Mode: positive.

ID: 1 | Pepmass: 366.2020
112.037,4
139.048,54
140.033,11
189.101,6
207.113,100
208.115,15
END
Assigned ions: 189.101 C11H13N2O+, 140.033 C6H6NO3+, 139.048 C6H7N2O2+. C18H28N3O5+; most likely C18H27N3O5 as [M+H]+. No structure assigned. Retention 7.7 min.

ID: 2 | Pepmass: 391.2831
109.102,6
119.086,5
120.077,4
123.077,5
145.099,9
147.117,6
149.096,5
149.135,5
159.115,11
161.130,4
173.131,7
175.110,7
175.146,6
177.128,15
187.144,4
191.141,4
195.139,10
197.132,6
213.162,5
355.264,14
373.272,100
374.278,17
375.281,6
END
The ion is C24H39O4+. This scan alone may not settle the call. Retention 7.7 min.

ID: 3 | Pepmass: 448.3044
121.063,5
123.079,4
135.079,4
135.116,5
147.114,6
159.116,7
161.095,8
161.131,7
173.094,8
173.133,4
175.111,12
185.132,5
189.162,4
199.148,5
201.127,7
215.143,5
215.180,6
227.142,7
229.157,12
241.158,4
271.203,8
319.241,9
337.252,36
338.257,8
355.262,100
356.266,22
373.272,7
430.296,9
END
Best ion formula, uncertain: C26H42NO5+. Another ion of the same compound would help confirm this. Retention 7.7 min.

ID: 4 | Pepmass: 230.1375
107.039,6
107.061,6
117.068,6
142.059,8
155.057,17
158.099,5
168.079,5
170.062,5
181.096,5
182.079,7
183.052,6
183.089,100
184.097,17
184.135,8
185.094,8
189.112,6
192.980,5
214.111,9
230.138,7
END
Best ion formula, uncertain: C11H20NO4+. This scan alone may not settle the call. Retention 7.7 min.

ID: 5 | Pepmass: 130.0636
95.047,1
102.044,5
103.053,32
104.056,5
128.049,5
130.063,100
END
Precursor loses HCN to 103.053. By mass alone: 128.049 C9H6N+, 103.053 C8H7+. Retention 7.8 min.

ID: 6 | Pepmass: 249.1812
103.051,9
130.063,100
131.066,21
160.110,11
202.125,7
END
Unknown. Retention 7.8 min.

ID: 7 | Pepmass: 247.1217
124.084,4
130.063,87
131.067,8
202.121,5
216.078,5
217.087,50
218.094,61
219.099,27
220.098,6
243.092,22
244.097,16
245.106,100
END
Assigned ions: 218.094 C16H12N+, 216.078 C16H10N+, 130.063 C9H8N+. Best ion formula, uncertain: C17H15N2+. Retention 7.8 min.

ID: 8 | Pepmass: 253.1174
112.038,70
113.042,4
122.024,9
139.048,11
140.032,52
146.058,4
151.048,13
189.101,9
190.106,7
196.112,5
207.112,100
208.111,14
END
By mass alone: 140.032 C6H6NO3+, 112.038 C5H6NO2+. Retention 7.9 min.

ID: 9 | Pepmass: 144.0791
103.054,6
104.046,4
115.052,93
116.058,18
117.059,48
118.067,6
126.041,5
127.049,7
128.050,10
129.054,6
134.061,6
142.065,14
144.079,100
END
By mass alone: 129.054 C6H9O3+, 115.052 C9H7+. Retention 7.9 min.

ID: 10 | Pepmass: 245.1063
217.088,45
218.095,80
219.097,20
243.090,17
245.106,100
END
Precursor loses HCN to 218.095. The ion is C17H13N2+. This scan alone may not settle the call. Retention 8.0 min.

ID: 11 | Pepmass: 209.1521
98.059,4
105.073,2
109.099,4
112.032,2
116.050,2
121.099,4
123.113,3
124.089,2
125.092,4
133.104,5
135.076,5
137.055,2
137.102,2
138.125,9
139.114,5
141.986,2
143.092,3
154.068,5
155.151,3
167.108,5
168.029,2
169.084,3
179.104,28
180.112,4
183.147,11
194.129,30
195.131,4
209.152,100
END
The ion is C13H21O2+. This scan alone may not settle the call. Retention 8.0 min.
Ranked candidates for C13H20O2 [M+H]+: 22% CC(=O)C=CC12OC1(C)CCCC2(C)C | 7% 2,6-ditert-butylpyran-4-one, CC(C)(C)c1cc(=O)cc(C(C)(C)C)o1 | 3% 2-ethyl-3,5-dimethyl-6-(2-methylpropyl)pyran-4-one, CCc1oc(CC(C)C)c(C)c(=O)c1C | 68% other

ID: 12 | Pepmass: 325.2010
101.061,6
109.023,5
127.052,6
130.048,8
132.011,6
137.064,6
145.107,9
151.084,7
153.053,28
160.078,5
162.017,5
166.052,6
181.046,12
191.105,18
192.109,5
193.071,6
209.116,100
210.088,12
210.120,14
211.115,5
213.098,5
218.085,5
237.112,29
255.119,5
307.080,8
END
Best ion formula, uncertain: C18H29O5+. This scan alone may not settle the call. Retention 8.1 min.

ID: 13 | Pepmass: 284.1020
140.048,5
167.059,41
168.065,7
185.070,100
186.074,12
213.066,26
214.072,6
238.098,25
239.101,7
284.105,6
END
The ion is C15H14N3O3+. This scan alone may not settle the call. Retention 8.1 min.

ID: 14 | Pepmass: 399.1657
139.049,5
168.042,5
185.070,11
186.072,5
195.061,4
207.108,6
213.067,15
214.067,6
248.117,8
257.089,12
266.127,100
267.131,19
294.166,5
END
C20H23N4O5+; most likely C20H22N4O5 as [M+H]+. No structure assigned. This scan alone may not settle the call. Retention 8.2 min.
Ranked candidates for C20H22N4O5 [M+H]+: 18% CC(C)C(NC(=O)c1cc2c(cn1)[nH]c1ccccc12)C(=O)NC(CO)C(=O)O (in silico) | 82% other

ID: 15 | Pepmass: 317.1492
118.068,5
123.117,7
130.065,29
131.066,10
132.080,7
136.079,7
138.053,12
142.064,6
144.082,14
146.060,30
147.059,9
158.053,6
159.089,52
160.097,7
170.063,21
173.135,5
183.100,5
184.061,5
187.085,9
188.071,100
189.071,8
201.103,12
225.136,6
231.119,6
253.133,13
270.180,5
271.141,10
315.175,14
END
The ion is C17H21N2O4+. This scan alone may not settle the call. Retention 8.2 min.

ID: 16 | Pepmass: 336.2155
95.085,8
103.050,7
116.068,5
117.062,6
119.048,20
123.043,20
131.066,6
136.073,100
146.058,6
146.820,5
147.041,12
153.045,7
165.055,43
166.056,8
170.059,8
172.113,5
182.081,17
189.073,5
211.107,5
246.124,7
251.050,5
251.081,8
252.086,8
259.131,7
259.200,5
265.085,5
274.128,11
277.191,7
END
[M+H]+ of C19H29NO4; a weak lead is C10:0 N-Acyl Tyrosine, CCCCCCCCCC(=O)NC(Cc1ccc(O)cc1)C(=O)O or something close to it. This scan alone may not settle the call. Retention 8.2 min.
Ranked candidates for C19H29NO4 [M+H]+: 39% C10:0 N-Acyl Tyrosine, CCCCCCCCCC(=O)NC(Cc1ccc(O)cc1)C(=O)O | 61% other

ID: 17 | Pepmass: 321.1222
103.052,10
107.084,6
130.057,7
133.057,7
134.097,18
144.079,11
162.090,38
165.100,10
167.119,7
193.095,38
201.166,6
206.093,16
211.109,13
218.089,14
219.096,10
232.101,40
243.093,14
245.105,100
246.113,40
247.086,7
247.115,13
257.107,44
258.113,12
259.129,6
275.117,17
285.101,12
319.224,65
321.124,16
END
Fragments: 245.105 C17H13N2+, 211.109 C15H15O+, 162.090 C10H12NO+. C19H17N2O3+; most likely C19H16N2O3 as [M+H]+. No structure assigned. Retention 8.3 min.

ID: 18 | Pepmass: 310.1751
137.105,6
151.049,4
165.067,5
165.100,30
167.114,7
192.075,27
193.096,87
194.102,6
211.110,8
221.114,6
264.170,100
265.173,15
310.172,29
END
C15H24N3O4+; most likely C15H23N3O4 as [M+H]+. No structure assigned. Class: Carboxylic acids and derivatives. This scan alone may not settle the call. Retention 8.4 min.

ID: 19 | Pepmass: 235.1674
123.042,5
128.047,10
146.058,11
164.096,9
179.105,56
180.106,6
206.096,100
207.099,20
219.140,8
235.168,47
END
Precursor loses C4H8 to 179.105. Fragment formulas: 179.105 C11H15O2+, 123.042 C7H7O2+. Best ion formula, uncertain: C15H23O2+. Retention 8.4 min.

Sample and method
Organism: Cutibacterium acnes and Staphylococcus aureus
MS platform: maXis
Strain: KPA171202 and JE2
Material: culture supernatant XAD16 extract
Method: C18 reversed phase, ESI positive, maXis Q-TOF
Setting: anaerobic culture
Medium: BHI liquid medium
Treatment: coculture
Title: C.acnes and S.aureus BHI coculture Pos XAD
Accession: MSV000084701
